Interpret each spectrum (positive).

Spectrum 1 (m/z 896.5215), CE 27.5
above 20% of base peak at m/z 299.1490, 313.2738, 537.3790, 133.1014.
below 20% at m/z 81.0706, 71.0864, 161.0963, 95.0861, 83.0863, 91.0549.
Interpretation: C43H78NO18+; most likely C43H74O18 as [M+NH4]+. No structure assigned.
Peaks:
- m/z 537.3790 C31H53O7+
- m/z 313.2738 C19H37O3+
- m/z 299.1490 C15H23O6+
- m/z 161.0963 C11H13O+
- m/z 133.1014 C10H13+
- m/z 95.0861 C7H11+
- m/z 91.0549 C7H7+
- m/z 83.0863 C6H11+
- m/z 81.0706 C6H9+
- m/z 71.0864 C5H11+

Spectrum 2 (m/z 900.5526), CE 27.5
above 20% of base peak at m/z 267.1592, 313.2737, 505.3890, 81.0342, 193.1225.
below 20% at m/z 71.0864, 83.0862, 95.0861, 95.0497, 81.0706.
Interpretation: Fragments with one fitting formula: 95.0861 C7H11+, 95.0497 C6H7O+, 83.0862 C6H11+, 81.0706 C6H9+, 81.0342 C5H5O+.

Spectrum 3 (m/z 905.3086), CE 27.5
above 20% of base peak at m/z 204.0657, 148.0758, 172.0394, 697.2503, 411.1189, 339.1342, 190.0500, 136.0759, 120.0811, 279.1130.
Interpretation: Fragments with one fitting formula: 148.0758 C9H10NO+, 136.0759 C8H10NO+, 120.0811 C8H10N+.

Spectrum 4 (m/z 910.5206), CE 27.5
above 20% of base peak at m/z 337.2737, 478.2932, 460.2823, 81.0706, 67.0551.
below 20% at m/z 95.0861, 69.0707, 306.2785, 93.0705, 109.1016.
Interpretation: Fragments with one fitting formula: 109.1016 C8H13+, 95.0861 C7H11+, 93.0705 C7H9+, 81.0706 C6H9+.

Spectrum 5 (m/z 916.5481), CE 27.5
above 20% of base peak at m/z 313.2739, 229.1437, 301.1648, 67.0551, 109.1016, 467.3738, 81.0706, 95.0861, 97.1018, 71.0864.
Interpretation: Fragments with one fitting formula: 109.1016 C8H13+, 97.1018 C7H13+, 95.0861 C7H11+, 81.0706 C6H9+.

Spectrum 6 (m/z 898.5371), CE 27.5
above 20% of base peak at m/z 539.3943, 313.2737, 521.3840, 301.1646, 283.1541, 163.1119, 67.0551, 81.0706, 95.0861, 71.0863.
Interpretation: Composition C43H80NO18+; not identified further.
Peaks:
- m/z 521.3840 C31H53O6+
- m/z 283.1541 C15H23O5+
- m/z 163.1119 C11H15O+
- m/z 95.0861 C7H11+
- m/z 81.0706 C6H9+
- m/z 71.0863 C5H11+
- m/z 67.0551 C5H7+

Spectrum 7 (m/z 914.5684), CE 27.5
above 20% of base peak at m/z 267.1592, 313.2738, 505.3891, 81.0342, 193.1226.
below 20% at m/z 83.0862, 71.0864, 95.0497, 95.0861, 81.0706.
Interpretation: Fragments with one fitting formula: 95.0861 C7H11+, 95.0497 C6H7O+, 83.0862 C6H11+, 81.0706 C6H9+, 81.0342 C5H5O+.

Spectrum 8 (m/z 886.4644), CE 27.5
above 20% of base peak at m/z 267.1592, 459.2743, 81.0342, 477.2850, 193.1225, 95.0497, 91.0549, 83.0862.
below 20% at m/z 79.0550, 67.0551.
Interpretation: Fragments with one fitting formula: 95.0497 C6H7O+, 91.0549 C7H7+, 83.0862 C6H11+, 81.0342 C5H5O+, 79.0550 C6H7+.

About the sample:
Source given for the study: Canna indica
Acquired on: Q Exactive
Dataset: Reference metabolome of Canna indica, several tissues, redundant spectra removed
